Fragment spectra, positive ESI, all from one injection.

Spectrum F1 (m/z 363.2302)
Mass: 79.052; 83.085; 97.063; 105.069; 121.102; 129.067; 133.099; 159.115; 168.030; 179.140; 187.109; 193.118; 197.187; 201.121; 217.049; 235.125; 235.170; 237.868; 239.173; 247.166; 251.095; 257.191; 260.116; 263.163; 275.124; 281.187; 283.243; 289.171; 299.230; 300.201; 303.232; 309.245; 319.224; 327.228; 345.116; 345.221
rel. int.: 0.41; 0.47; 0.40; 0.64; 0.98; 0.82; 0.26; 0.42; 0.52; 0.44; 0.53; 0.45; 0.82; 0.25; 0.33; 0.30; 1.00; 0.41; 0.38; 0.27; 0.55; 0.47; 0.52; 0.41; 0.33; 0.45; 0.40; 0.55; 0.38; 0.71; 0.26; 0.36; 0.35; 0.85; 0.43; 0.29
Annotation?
Small ions: 121.102 C9H13+, 105.069 C8H9+, 83.085 C6H11+.

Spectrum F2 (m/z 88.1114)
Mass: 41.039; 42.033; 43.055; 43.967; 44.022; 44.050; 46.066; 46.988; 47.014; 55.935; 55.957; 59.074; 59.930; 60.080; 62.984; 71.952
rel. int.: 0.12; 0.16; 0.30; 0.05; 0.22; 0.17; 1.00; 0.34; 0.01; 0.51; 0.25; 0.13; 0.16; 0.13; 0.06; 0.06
assignment: C3H5+ loss of C2H9N; -; C3H7+ loss of C2H7N; -; -; C2H6N+ loss of C3H8; C2H8N+ loss of C3H6; -; -; -; -; -; -; C3H10N+ loss of C2H4; -; -
What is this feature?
Ion C5H14N+, likely [M+H]+ of C5H13N; structure open. Confidence 0.84.

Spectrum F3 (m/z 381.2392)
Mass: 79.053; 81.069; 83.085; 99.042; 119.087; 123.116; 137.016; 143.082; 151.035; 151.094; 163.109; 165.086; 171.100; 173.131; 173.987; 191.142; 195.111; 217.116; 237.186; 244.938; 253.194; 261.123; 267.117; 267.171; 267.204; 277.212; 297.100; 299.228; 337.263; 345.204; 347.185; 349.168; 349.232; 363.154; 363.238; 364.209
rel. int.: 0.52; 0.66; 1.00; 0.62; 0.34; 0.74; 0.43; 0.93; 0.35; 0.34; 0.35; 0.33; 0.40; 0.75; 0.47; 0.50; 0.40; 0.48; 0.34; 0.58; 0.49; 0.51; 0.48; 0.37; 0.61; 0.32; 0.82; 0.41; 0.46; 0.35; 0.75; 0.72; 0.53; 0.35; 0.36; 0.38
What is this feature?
Small ions: 123.116 C9H15+, 119.087 C9H11+, 83.085 C6H11+.

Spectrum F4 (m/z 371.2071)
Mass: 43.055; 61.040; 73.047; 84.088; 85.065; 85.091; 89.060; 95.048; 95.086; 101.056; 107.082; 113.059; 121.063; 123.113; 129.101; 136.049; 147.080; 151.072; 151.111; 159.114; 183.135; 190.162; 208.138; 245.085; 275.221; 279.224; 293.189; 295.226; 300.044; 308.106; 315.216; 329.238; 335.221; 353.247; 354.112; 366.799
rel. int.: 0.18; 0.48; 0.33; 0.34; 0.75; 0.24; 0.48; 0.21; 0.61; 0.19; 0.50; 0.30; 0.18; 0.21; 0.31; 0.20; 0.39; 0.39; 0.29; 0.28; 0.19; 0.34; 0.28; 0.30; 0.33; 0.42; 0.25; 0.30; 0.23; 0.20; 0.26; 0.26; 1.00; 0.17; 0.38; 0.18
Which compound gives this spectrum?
Small ions: 95.086 C7H11+, 89.060 C4H9O2+, 43.055 C3H7+. Commonly read as 89.060 (polyethylene glycol unit), though other structures fit.

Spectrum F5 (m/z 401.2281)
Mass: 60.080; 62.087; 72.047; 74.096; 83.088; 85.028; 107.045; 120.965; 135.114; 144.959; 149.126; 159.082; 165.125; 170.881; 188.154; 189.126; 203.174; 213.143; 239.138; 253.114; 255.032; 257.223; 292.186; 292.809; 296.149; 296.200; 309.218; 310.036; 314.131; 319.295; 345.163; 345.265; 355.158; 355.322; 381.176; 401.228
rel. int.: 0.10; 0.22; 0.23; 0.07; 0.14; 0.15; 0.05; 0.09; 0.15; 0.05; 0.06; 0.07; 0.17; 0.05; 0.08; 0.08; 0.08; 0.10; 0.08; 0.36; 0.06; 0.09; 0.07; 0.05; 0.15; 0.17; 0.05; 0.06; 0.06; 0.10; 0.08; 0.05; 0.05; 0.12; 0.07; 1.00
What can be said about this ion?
Mass differences fit C4H8 to 345.163. Small ions: 85.028 C4H5O2+, 74.096 C4H12N+, 60.080 C3H10N+. Commonly read as 85.028 (the acylcarnitine marker), though other structures fit.

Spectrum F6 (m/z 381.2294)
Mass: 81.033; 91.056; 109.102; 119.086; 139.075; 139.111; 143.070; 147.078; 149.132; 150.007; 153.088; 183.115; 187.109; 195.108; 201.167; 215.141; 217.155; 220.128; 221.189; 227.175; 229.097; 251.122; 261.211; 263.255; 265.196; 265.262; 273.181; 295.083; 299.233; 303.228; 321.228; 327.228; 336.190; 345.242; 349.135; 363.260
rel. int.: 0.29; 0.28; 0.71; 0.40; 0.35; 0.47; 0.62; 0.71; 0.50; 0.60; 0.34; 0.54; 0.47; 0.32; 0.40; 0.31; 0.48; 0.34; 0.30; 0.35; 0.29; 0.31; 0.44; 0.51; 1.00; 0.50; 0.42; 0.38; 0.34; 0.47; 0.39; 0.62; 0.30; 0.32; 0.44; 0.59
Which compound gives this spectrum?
Mass differences fit C6H12O6 to 201.167. Small ions: 149.132 C11H17+, 119.086 C9H11+, 109.102 C8H13+.

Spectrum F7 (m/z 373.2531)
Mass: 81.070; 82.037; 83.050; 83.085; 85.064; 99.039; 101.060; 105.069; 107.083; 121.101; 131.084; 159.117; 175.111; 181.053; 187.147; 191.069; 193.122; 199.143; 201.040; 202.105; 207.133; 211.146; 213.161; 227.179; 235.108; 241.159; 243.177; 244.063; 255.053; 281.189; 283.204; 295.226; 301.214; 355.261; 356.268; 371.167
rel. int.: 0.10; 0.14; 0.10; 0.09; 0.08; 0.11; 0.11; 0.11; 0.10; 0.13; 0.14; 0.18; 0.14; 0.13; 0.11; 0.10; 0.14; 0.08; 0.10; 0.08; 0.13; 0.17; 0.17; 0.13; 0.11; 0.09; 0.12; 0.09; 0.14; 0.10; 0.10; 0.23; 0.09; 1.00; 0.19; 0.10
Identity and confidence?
Small ions: 159.117 C12H15+, 121.101 C9H13+, 105.069 C8H9+, 83.085 C6H11+, 83.050 C5H7O+, 81.070 C6H9+.

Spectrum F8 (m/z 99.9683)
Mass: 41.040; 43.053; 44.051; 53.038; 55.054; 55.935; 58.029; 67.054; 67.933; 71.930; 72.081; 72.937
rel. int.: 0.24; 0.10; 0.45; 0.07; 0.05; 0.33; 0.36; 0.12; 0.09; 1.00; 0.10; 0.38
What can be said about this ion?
No annotation.

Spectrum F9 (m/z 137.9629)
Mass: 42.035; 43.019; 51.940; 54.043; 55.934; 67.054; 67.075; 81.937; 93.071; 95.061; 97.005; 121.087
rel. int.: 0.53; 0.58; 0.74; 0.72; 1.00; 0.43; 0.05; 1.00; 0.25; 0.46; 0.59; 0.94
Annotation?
Unknown.

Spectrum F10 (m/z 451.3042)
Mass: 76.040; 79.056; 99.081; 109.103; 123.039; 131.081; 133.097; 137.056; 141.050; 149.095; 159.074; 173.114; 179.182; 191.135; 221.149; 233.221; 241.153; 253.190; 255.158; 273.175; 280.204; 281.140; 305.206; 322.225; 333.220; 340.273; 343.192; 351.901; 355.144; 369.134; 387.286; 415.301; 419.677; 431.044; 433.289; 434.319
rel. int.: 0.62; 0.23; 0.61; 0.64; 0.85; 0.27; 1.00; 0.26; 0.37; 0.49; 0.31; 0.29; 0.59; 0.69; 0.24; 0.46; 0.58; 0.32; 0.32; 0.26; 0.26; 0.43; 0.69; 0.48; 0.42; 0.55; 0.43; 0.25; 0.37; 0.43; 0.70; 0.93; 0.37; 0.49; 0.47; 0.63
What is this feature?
Mass differences fit CH2O2 + H2O to 387.286. Small ions: 131.081 C5H11N2O2+, 76.040 C2H6NO2+.

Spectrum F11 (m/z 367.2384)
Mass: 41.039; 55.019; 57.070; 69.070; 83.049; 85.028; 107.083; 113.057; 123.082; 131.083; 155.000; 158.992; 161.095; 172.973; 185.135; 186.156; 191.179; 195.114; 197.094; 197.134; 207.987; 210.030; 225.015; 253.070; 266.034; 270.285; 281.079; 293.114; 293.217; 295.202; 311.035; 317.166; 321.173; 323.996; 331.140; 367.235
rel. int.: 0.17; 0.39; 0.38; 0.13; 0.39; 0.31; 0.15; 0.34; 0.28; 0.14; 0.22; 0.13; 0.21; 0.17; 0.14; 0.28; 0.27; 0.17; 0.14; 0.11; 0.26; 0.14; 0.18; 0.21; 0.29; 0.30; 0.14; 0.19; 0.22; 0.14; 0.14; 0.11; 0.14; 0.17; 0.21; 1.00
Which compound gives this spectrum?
Small ions: 69.070 C5H9+, 57.070 C4H9+, 55.019 C3H3O+, 41.039 C3H5+.

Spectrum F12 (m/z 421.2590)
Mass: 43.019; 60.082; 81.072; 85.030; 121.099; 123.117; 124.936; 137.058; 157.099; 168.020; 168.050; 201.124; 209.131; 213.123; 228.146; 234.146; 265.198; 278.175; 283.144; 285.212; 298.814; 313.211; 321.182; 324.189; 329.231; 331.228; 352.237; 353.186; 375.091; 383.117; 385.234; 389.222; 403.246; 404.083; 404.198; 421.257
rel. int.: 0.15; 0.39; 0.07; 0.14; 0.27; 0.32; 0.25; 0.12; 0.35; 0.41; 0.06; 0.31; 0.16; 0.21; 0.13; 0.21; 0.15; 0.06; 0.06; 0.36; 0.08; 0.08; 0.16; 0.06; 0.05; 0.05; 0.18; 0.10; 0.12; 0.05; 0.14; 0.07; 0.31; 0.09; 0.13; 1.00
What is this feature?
Ion formula probably C24H37O6+. The call may need more than this one scan.

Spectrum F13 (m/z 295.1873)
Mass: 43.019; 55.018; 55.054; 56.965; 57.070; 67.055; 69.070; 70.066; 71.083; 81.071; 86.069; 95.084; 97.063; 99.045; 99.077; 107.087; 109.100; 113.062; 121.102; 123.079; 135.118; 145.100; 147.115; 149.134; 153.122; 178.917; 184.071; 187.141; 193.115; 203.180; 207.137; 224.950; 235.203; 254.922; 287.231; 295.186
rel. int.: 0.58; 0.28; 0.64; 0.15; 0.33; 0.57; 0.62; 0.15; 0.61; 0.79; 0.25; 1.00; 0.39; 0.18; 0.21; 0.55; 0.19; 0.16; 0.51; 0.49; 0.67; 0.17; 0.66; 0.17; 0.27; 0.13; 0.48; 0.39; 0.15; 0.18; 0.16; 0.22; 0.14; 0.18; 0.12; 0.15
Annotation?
Small ions: 81.071 C6H9+, 70.066 C4H8N+, 69.070 C5H9+, 67.055 C5H7+, 57.070 C4H9+, 55.054 C4H7+, 55.018 C3H3O+, 43.019 C2H3O+. Commonly read as 70.066 (proline immonium), though other structures fit.

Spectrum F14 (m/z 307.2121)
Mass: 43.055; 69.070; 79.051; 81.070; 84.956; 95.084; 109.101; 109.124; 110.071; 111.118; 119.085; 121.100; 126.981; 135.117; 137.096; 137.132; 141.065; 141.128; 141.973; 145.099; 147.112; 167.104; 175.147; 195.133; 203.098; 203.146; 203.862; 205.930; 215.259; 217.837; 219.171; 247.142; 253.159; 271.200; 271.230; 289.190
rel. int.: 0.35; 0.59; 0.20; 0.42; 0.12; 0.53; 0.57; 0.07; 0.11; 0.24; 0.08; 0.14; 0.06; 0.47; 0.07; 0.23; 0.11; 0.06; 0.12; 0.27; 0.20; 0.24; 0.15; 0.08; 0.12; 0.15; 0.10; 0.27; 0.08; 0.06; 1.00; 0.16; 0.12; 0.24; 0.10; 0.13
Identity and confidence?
Small ions: 147.112 C6H15N2O2+, 141.128 C9H17O+, 137.132 C10H17+, 119.085 C9H11+, 109.101 C8H13+, 81.070 C6H9+, 69.070 C5H9+, 43.055 C3H7+.

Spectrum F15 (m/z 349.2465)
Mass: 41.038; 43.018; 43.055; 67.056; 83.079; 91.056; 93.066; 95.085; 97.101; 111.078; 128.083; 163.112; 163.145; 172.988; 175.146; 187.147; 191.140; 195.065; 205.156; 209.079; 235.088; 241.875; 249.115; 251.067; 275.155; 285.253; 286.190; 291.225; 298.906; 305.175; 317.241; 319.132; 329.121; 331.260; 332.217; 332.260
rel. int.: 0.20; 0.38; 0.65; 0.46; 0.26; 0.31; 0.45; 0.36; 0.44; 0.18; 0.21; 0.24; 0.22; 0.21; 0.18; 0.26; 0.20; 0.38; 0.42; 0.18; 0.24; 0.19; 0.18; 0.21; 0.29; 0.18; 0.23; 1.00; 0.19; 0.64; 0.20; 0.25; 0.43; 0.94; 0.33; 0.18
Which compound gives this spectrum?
Small ions: 97.101 C7H13+, 95.085 C7H11+, 43.055 C3H7+, 43.018 C2H3O+, 41.038 C3H5+.

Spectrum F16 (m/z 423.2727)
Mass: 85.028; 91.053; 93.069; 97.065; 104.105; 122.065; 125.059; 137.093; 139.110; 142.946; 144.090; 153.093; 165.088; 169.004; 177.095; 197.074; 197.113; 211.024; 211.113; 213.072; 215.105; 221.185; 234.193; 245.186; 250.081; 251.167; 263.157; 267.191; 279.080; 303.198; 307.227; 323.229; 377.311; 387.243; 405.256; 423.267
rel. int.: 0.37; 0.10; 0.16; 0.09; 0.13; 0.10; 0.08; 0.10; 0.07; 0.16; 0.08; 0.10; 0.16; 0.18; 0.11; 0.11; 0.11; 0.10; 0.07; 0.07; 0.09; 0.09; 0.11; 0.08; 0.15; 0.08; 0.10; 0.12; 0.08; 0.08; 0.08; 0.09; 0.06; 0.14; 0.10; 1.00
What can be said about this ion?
Small ions: 97.065 C6H9O+, 85.028 C4H5O2+.

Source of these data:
Organism or sample type: Homo sapiens
Acquired on: 6545 Q-TOF LC/MS
Study: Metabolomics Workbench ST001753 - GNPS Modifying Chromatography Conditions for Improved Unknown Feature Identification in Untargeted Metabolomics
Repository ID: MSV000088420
